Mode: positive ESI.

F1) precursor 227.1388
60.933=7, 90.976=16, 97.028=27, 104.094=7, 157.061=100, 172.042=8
Fragment formulas: 157.061 C6H9N2O3+, 97.028 C5H5O2+. [M+H]+ of C11H18N2O3; a weak lead is pentobarbital, CCCC(C)C1(CC)C(=O)NC(=O)NC1=O or something close to it. Confidence 0.52. Eluted at 6.7 min.
Candidates for C11H18N2O3 [M+H]+, with the chance of each: pentobarbital, CCCC(C)C1(CC)C(=O)NC(=O)NC1=O, p=0.25; 5-ethyl-5-pentan-3-yl-1,3-diazinane-2,4,6-trione, CCC(CC)C1(CC)C(=O)NC(=O)NC1=O, p=0.08; Amobarbital, CCC1(CCC(C)C)C(=O)N=C(O)NC1=O, p=0.08; something else, p=0.59

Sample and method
Species: Rattus
Mass spectrometer: Q Exactive
Preparation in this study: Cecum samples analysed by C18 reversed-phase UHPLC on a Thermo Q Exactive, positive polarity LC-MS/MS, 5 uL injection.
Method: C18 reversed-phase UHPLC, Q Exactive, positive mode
Material: cecum
Study: SEED - Rat Cecum
